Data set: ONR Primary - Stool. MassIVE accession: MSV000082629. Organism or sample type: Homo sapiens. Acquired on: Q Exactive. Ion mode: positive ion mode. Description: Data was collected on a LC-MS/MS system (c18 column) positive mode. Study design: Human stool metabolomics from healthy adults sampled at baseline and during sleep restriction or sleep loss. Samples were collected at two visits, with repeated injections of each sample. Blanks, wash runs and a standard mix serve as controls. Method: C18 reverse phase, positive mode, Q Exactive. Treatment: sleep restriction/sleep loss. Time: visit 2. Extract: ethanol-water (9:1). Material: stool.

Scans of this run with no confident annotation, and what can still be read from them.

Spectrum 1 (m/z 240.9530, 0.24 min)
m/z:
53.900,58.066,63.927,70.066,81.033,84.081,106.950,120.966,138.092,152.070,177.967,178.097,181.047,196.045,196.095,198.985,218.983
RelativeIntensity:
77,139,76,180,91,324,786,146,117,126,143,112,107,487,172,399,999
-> Unknown.

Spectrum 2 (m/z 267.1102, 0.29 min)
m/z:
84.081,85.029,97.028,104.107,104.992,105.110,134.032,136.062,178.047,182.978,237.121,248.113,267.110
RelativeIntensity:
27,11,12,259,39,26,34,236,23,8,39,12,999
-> By mass alone: 136.062 C5H6N5+, 104.107 C5H14NO+, 84.081 C5H10N+. Often a marker: 136.062 (protonated adenine), 104.107 (choline); isomers are possible.

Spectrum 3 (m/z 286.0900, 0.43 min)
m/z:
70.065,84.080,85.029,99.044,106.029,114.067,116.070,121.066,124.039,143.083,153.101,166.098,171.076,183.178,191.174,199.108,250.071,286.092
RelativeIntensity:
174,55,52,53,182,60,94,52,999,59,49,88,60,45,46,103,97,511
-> By mass alone: 124.039 C6H6NO2+, 116.070 C5H10NO2+, 114.067 C4H8N3O+, 99.044 C5H7O2+, 85.029 C4H5O2+, 84.080 C5H10N+, 70.065 C4H8N+. Often a marker: 70.065 (proline immonium); isomers are possible. Formula candidates: C16H16NO2S+ 0.17.

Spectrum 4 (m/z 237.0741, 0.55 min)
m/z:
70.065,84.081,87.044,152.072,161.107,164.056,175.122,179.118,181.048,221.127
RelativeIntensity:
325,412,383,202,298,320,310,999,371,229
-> By mass alone: 164.056 C6H6N5O+, 87.044 C4H7O2+, 84.081 C5H10N+, 70.065 C4H8N+. Often a marker: 84.081 (lysine or pipecolate immonium), 70.065 (proline immonium); isomers are possible.

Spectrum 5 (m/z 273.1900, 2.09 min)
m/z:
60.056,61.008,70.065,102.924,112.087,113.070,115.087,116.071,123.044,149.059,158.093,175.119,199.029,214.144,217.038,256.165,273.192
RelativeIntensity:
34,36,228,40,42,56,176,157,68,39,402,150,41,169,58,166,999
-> Ion C12H25N4O3+, likely [M+H]+ of C12H24N4O3; structure open. (p = 0.72).
Assigned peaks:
- 273.192 precursor
- 256.165 C12H22N3O3+ (loss of NH3)
- 214.144 C11H20NO3+ (loss of CH5N3)
- 175.119 C6H15N4O2+ (loss of C6H10O)
- 158.093 C6H12N3O2+
- 123.044 C7H7O2+
- 116.071 C5H10NO2+
- 115.087 C5H11N2O+
- 113.070 C5H9N2O+
- 112.087 C5H10N3+
- 70.065 C4H8N+

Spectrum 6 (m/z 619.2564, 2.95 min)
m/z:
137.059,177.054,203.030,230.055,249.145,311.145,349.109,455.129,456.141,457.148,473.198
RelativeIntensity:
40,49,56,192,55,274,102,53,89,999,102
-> Ion formula C26H44NaO15+; adduct and structure open. A better scan would help confirm this.

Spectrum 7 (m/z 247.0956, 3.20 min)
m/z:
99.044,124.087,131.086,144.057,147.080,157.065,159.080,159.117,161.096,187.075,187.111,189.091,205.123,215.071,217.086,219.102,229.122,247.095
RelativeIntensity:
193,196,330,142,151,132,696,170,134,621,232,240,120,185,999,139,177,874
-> Ion formula probably C14H15O4+. This ion alone may not settle the call. (p = 0.56).
Assigned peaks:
- 247.095 precursor
- 219.102 C13H15O3+ (loss of CO)
- 217.086 C13H13O3+ (loss of CH2O)
- 215.071 C13H11O3+ (loss of CH4O)
- 189.091 C12H13O2+ (loss of C2H2O2)
- 187.075 C12H11O2+ (loss of C2H4O2)
- 161.096 C11H13O+ (loss of C3H2O3)
- 159.117 C12H15+ (loss of C2O4)
- 159.080 C11H11O+ (loss of C3H4O3)
- 157.065 C11H9O+ (loss of C3H6O3)
- 147.080 C10H11O+
- 144.057 C10H8O+•
- 131.086 C10H11+
- 99.044 C5H7O2+

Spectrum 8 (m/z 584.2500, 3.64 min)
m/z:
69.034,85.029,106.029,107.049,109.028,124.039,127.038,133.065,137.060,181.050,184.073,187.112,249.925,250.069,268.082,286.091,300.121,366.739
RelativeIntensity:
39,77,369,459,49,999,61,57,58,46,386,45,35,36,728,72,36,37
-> By mass alone: 124.039 C6H6NO2+, 107.049 C7H7O+, 85.029 C4H5O2+. Formula candidates: C31H38NO10+ 0.10.

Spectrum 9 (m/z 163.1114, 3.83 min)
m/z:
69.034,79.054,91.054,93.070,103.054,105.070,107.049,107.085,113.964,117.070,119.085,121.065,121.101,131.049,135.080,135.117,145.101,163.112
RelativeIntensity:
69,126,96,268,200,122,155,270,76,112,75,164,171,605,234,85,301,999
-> Ion formula C11H15O+; adduct and structure open. (p = 1.00).
Assigned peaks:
- 163.112 precursor
- 145.101 C11H13+ (loss of H2O)
- 135.117 C10H15+ (loss of CO)
- 135.080 C9H11O+ (loss of C2H4)
- 121.101 C9H13+ (loss of C2H2O)
- 121.065 C8H9O+ (loss of C3H6)
- 119.085 C9H11+ (loss of C2H4O)
- 117.070 C9H9+ (loss of C2H6O)
- 107.085 C8H11+ (loss of C3H4O)
- 107.049 C7H7O+ (loss of C4H8)
- 105.070 C8H9+ (loss of C3H6O)
- 103.054 C8H7+ (loss of C3H8O)
- 93.070 C7H9+ (loss of C4H6O)
- 91.054 C7H7+ (loss of C4H8O)
- 79.054 C6H7+ (loss of C5H8O)
- 69.034 C4H5O+ (loss of C7H10)

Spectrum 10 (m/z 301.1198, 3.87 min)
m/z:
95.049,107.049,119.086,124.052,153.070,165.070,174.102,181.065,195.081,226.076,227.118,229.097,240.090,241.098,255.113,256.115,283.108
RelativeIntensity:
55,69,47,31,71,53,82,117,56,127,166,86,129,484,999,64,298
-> Mass differences fit C2H4O2 to 241.098. By mass alone: 174.102 C10H12N3+, 107.049 C7H7O+, 95.049 C6H7O+.

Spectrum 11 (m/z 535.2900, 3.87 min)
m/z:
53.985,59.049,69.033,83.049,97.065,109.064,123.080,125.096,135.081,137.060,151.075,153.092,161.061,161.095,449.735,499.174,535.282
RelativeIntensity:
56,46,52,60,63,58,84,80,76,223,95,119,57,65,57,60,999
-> By mass alone: 137.060 C8H9O2+, 125.096 C8H13O+, 109.064 C7H9O+, 97.065 C6H9O+, 69.033 C4H5O+, 59.049 C3H7O+.

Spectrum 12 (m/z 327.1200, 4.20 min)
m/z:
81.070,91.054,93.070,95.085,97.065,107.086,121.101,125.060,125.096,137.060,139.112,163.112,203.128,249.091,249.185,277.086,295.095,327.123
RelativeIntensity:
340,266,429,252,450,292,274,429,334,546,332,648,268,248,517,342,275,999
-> Mass differences fit CH4O to 295.095. By mass alone: 163.112 C11H15O+, 139.112 C9H15O+, 125.096 C8H13O+, 125.060 C7H9O2+, 121.101 C9H13+, 107.086 C8H11+, 97.065 C6H9O+, 95.085 C7H11+, 93.070 C7H9+, 91.054 C7H7+, 81.070 C6H9+. Often a marker: 91.054 (benzyl or tropylium); isomers are possible.

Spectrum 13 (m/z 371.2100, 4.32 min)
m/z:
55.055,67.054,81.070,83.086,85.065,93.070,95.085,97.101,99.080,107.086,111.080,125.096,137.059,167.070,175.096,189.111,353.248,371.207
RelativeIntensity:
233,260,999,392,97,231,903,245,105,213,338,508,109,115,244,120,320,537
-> By mass alone: 167.070 C9H11O3+, 125.096 C8H13O+, 111.080 C7H11O+, 107.086 C8H11+, 99.080 C6H11O+, 97.101 C7H13+, 95.085 C7H11+, 93.070 C7H9+, 85.065 C5H9O+, 83.086 C6H11+, 81.070 C6H9+, 67.054 C5H7+, 55.055 C4H7+.

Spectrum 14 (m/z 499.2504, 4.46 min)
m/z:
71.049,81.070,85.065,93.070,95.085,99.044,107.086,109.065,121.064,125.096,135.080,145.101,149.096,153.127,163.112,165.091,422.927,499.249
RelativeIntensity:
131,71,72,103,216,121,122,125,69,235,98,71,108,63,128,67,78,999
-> By mass alone: 163.112 C11H15O+, 153.127 C10H17O+, 149.096 C10H13O+, 145.101 C11H13+, 135.080 C9H11O+, 125.096 C8H13O+, 121.064 C8H9O+, 109.065 C7H9O+, 107.086 C8H11+, 99.044 C5H7O2+, 95.085 C7H11+, 93.070 C7H9+, 85.065 C5H9O+, 81.070 C6H9+, 71.049 C4H7O+. Formula candidates: C23H40NaO10+ 0.15.

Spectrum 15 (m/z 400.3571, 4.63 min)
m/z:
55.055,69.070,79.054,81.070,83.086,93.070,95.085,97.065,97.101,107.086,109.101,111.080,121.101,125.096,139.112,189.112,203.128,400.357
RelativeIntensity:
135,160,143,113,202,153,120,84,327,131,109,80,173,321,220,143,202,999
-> Formula candidates: C27H46NO+ 0.83. Top candidate: [M+H]+ of C27H45NO. Under C27H46NO+: peaks explained: 139.112 C9H15O+, 125.096 C8H13O+, 121.101 C9H13+, 111.080 C7H11O+, 109.101 C8H13+, 107.086 C8H11+, 97.101 C7H13+, 97.065 C6H9O+, 95.085 C7H11+, 93.070 C7H9+, 83.086 C6H11+, 81.070 C6H9+, 79.054 C6H7+, 69.070 C5H9+, 55.055 C4H7+.

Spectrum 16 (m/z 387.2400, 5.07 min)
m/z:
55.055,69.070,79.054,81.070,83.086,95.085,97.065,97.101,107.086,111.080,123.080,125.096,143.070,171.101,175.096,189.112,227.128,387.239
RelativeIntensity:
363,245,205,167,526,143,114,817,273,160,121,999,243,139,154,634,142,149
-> By mass alone: 171.101 C9H15O3+, 143.070 C7H11O3+, 125.096 C8H13O+, 111.080 C7H11O+, 107.086 C8H11+, 97.101 C7H13+, 97.065 C6H9O+, 95.085 C7H11+, 83.086 C6H11+, 81.070 C6H9+, 79.054 C6H7+, 69.070 C5H9+, 55.055 C4H7+. Formula candidates: C19H36N2O4P+ 0.14.

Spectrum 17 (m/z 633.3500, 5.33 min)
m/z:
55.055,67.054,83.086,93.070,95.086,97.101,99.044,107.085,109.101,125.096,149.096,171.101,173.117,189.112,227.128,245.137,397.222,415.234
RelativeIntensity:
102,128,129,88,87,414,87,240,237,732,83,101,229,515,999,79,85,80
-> Ion formula probably C31H53O13+. This ion alone may not settle the call. (p = 0.53).
Assigned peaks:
- 397.222 C21H33O7+
- 227.128 C12H19O4+
- 189.112 C9H17O4+
- 173.117 C9H17O3+
- 171.101 C9H15O3+
- 149.096 C10H13O+
- 125.096 C8H13O+
- 109.101 C8H13+
- 107.085 C8H11+
- 99.044 C5H7O2+
- 97.101 C7H13+
- 95.086 C7H11+
- 93.070 C7H9+
- 83.086 C6H11+
- 67.054 C5H7+
- 55.055 C4H7+

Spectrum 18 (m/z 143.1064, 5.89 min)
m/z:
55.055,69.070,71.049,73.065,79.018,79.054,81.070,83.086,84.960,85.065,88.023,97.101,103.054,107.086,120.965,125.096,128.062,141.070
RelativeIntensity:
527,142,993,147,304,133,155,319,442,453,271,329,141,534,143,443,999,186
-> Ion formula C8H15O2+; adduct and structure open. (p = 1.00).
Assigned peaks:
- 125.096 C8H13O+ (loss of H2O)
- 107.086 C8H11+ (loss of 2 H2O)
- 97.101 C7H13+ (loss of CH2O2)
- 85.065 C5H9O+ (loss of C3H6O)
- 83.086 C6H11+ (loss of C2H4O2)
- 81.070 C6H9+ (loss of C2H6O2)
- 79.054 C6H7+ (loss of C2H8O2)
- 73.065 C4H9O+ (loss of C4H6O)
- 71.049 C4H7O+ (loss of C4H8O)
- 69.070 C5H9+ (loss of C3H6O2)
- 55.055 C4H7+ (loss of C4H8O2)

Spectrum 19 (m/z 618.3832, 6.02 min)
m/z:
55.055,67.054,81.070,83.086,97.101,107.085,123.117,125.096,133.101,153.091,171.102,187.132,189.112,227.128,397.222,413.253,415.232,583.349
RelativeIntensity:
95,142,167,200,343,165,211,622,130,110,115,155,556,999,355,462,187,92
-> Ion formula probably C31H56NO11+.
Assigned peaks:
- 583.349 C31H51O10+ (loss of H2O + NH3)
- 415.232 C21H35O8+
- 413.253 C22H37O7+
- 397.222 C21H33O7+
- 227.128 C12H19O4+
- 189.112 C9H17O4+
- 187.132 C10H19O3+
- 171.102 C9H15O3+
- 153.091 C9H13O2+
- 133.101 C10H13+
- 125.096 C8H13O+
- 123.117 C9H15+
- 107.085 C8H11+
- 97.101 C7H13+
- 83.086 C6H11+
- 81.070 C6H9+
- 67.054 C5H7+
- 55.055 C4H7+

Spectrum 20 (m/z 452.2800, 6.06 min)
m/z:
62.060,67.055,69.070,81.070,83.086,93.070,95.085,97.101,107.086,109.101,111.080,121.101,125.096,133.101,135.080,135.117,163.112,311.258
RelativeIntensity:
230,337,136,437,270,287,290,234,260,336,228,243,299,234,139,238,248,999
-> By mass alone: 163.112 C11H15O+, 135.117 C10H15+, 135.080 C9H11O+, 133.101 C10H13+, 125.096 C8H13O+, 121.101 C9H13+, 111.080 C7H11O+, 109.101 C8H13+, 107.086 C8H11+, 97.101 C7H13+, 95.085 C7H11+, 93.070 C7H9+, 83.086 C6H11+, 81.070 C6H9+, 69.070 C5H9+, 67.055 C5H7+, 62.060 C2H8NO+. Formula candidates: C28H38NO4+ 0.43.

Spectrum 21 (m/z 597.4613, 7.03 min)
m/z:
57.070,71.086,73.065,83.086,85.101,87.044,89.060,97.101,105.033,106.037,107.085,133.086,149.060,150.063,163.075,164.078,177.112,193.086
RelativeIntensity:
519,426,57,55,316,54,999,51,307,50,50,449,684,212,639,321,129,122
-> By mass alone: 133.086 C6H13O3+, 107.085 C8H11+, 97.101 C7H13+, 89.060 C4H9O2+, 87.044 C4H7O2+, 85.101 C6H13+, 83.086 C6H11+, 73.065 C4H9O+, 71.086 C5H11+, 57.070 C4H9+. Often a marker: 133.086 (polyethylene glycol unit), 89.060 (polyethylene glycol unit); isomers are possible.

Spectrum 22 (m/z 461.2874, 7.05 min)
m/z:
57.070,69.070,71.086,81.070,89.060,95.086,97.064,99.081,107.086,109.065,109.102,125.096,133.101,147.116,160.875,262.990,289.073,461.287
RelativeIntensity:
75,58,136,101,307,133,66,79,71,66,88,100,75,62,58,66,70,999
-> Ion formula probably C27H41O6+. A better scan would help confirm this. (p = 0.87).
Assigned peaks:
- 461.287 precursor
- 147.116 C11H15+
- 133.101 C10H13+
- 125.096 C8H13O+
- 109.102 C8H13+
- 109.065 C7H9O+
- 107.086 C8H11+
- 99.081 C6H11O+
- 97.064 C6H9O+
- 95.086 C7H11+
- 81.070 C6H9+
- 71.086 C5H11+
- 69.070 C5H9+
- 57.070 C4H9+

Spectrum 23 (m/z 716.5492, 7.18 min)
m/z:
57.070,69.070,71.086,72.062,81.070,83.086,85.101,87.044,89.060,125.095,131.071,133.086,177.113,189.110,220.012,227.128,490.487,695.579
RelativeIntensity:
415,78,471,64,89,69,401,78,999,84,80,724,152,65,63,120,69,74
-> Tentatively CCCCCCCCCCCCCCOCCOCCOCCOCCOCCOCCOCCOCCOCCOCCOCCO or a related isomer (C36H74O12, [M+NH4]+). (p = 0.55).
Assigned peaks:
- 227.128 C12H19O4+
- 177.113 C8H17O4+
- 133.086 C6H13O3+
- 131.071 C6H11O3+
- 125.095 C8H13O+
- 89.060 C4H9O2+
- 87.044 C4H7O2+
- 85.101 C6H13+
- 83.086 C6H11+
- 81.070 C6H9+
- 71.086 C5H11+
- 69.070 C5H9+
- 57.070 C4H9+
Ranked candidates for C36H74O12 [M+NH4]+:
- CCCCCCCCCCCCCCOCCOCCOCCOCCOCCOCCOCCOCCOCCOCCOCCO: 55%
- something else: 45%

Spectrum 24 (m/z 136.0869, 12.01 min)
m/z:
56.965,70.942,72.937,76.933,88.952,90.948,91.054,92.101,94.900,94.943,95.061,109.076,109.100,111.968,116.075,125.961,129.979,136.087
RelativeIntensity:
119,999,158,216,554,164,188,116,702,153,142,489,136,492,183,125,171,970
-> Ion formula probably C7H10N3+. A better scan would help confirm this.

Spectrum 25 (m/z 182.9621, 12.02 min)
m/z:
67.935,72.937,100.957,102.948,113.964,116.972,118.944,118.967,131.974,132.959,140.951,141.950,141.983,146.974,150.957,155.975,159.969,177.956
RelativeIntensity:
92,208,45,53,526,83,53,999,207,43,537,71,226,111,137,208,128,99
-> Likely inorganic or metal-containing ion. (p = 0.80)
